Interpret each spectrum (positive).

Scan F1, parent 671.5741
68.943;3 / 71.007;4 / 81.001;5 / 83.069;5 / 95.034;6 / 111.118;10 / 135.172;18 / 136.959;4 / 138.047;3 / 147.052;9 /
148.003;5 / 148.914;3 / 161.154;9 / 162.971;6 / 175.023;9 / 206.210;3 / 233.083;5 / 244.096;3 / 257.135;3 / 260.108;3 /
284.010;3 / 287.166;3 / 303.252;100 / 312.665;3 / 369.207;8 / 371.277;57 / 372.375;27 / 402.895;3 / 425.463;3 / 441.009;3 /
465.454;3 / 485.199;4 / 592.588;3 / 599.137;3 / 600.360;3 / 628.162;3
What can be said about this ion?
Ion formula probably C45H76NaO2+. Another ion of the same compound would help confirm this. Retention 43.9 min.

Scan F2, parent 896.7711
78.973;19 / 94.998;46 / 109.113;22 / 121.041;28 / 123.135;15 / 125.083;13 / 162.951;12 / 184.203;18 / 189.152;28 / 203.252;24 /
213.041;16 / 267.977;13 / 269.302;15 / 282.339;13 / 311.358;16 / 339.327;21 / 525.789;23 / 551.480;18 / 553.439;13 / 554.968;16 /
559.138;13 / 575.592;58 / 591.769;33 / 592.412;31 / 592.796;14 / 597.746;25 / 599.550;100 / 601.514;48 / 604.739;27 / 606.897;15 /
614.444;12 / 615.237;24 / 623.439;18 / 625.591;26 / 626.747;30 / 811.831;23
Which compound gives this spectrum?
Ion formula probably C57H102NO6+. Retention 43.9 min.

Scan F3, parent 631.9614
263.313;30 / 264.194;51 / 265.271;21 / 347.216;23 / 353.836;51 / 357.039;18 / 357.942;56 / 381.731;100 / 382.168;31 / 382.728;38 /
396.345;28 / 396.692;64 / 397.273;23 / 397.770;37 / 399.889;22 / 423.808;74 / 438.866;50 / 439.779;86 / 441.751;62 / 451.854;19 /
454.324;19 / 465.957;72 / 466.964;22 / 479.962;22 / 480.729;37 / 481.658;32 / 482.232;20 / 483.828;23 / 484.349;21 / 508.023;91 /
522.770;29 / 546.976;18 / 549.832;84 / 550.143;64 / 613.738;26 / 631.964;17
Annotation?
Reads as inorganic or metal-containing ion. Retention 43.9 min.

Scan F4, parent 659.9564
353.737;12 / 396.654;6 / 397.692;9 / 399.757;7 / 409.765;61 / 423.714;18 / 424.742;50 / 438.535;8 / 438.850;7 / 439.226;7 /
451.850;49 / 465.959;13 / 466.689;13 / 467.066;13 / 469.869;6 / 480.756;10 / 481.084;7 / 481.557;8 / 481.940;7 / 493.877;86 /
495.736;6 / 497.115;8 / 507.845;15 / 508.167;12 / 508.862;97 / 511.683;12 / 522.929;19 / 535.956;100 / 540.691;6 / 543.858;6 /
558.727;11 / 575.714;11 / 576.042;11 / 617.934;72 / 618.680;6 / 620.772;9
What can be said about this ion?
Reads as inorganic or metal-containing ion. Retention 43.9 min.

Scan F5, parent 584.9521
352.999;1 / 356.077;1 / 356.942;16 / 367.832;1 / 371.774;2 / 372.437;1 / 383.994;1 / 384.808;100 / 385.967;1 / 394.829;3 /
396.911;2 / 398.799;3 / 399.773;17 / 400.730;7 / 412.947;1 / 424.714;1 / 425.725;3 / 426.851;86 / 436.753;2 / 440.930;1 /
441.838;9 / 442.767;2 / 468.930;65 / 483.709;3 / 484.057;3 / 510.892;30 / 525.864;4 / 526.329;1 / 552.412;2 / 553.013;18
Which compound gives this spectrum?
Reads as inorganic or metal-containing ion. Retention 43.9 min.

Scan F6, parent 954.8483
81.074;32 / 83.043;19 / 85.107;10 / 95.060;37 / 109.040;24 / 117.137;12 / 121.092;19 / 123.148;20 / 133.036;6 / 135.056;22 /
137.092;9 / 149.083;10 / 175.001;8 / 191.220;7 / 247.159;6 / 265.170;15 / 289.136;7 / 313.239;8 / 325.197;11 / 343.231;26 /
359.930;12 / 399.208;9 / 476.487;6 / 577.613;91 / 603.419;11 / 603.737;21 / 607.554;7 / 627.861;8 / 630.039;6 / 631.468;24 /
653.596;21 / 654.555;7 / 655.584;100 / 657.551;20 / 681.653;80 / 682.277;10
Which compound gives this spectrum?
Composition C61H112NO6+; not identified further. Retention 43.9 min.

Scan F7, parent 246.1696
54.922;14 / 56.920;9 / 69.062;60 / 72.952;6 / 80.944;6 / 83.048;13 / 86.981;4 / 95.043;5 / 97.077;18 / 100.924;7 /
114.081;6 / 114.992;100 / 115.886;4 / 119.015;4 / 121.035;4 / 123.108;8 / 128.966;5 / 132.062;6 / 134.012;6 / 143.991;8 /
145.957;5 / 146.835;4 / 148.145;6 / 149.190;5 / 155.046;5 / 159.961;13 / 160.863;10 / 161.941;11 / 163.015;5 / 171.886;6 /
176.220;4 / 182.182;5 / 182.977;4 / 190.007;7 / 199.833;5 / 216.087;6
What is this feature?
Ion formula probably C12H24NO4+. This scan alone may not settle the call. Some main peaks are unassigned, so the spectrum may be mixed. Retention 43.9 min.

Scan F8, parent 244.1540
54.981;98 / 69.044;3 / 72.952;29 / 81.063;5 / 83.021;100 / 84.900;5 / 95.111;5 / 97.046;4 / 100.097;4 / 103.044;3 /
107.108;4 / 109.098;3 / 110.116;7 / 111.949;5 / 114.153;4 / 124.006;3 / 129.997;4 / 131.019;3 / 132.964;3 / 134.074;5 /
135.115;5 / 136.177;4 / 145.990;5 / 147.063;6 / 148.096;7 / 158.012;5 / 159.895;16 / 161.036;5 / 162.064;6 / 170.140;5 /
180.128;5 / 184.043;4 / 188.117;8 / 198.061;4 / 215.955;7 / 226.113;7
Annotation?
Ion formula probably C12H22NO4+. This scan alone may not settle the call. Retention 43.9 min.

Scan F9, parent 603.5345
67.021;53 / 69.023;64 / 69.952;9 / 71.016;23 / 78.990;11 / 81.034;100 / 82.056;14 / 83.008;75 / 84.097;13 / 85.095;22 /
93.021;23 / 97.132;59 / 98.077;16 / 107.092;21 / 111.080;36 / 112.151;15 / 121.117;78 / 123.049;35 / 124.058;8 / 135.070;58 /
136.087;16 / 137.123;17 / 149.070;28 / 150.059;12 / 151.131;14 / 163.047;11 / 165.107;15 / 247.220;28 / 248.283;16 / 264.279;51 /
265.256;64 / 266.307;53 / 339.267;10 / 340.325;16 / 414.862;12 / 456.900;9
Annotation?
Ion formula probably C39H71O4+. Retention 43.9 min.

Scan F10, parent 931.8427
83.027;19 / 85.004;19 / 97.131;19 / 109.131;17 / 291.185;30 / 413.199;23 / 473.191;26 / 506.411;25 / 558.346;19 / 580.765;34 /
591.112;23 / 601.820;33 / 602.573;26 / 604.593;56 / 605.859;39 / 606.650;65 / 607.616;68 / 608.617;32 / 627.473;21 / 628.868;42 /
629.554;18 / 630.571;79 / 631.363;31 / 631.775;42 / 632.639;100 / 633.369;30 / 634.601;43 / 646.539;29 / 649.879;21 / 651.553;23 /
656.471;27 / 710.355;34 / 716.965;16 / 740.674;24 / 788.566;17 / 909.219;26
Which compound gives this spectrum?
Ion formula probably C58H111N2O6+. Another ion of the same compound would help confirm this. Retention 43.9 min.

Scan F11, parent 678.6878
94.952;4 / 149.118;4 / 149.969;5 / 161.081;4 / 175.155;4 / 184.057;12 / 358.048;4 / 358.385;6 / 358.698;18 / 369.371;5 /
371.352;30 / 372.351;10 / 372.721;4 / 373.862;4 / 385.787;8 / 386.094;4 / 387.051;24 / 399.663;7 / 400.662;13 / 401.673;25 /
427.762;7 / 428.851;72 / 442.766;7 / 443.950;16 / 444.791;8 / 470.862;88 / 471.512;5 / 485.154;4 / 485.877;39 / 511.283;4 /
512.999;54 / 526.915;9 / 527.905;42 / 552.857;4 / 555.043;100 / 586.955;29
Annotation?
Reads as inorganic or metal-containing ion. Retention 43.9 min.

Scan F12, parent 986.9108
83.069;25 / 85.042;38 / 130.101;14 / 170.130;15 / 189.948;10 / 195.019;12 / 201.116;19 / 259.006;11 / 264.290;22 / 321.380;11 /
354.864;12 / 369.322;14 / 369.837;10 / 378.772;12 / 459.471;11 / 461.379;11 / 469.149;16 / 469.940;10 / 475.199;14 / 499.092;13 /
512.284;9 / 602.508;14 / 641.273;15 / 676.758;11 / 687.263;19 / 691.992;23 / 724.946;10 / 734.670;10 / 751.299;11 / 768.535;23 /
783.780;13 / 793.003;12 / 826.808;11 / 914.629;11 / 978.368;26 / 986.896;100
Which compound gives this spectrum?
Ion formula probably C63H120NO6+. Retention 43.9 min.

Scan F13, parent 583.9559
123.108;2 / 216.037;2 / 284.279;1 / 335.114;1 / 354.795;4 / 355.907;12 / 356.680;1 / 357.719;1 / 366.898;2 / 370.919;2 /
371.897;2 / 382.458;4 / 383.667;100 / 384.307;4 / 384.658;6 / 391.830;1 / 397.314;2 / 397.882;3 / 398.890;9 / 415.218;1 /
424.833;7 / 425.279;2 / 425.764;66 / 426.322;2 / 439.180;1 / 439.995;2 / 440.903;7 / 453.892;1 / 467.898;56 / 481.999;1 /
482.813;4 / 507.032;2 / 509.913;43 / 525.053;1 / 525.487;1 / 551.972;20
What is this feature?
Reads as inorganic or metal-containing ion. Retention 43.9 min.

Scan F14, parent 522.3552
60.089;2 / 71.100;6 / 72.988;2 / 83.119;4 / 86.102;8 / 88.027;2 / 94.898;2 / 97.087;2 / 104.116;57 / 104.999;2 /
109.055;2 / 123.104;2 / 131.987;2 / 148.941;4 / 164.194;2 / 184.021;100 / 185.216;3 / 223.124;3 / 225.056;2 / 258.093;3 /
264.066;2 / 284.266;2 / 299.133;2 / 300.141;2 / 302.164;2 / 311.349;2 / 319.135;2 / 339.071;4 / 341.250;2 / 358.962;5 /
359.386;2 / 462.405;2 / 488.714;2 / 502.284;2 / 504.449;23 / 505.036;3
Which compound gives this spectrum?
Ion formula probably C26H53NO7P+. This scan alone may not settle the call. Some main peaks are unassigned, so the spectrum may be mixed. Retention 43.9 min.

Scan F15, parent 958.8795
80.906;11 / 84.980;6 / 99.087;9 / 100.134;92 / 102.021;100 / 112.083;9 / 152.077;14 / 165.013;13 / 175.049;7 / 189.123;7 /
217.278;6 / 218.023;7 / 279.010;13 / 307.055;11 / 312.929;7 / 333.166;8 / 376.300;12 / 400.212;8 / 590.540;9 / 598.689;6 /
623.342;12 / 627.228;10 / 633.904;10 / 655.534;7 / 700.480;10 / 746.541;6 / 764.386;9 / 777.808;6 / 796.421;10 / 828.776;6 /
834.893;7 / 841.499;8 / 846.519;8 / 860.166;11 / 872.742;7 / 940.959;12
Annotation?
Ion formula probably C61H116NO6+. Some main peaks are unassigned, so the spectrum may be mixed. Retention 43.9 min.

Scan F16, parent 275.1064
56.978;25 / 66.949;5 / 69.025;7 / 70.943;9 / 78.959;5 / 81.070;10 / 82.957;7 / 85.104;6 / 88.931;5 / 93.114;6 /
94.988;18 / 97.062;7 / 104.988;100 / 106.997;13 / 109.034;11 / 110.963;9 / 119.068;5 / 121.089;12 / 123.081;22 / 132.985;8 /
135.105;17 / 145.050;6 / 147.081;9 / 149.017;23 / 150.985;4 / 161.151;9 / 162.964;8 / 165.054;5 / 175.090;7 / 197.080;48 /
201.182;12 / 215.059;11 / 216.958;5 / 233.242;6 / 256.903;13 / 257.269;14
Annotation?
Formula: undetermined. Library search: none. Retention 43.9 min.

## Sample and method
Source: Homo sapiens
Mass spectrometer: Orbitrap Eclipse
Study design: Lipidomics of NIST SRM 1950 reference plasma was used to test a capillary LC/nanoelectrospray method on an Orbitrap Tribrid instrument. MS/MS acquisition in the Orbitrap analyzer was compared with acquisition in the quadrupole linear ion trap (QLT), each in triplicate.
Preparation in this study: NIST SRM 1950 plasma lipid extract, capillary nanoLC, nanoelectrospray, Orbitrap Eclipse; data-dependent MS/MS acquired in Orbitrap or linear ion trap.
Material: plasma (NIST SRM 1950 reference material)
Method: MS/MS in quadrupole linear ion trap
Data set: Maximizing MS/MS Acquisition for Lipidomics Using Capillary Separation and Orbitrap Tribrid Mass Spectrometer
Tags: lipidomics, nanoLC, tribrid instrument
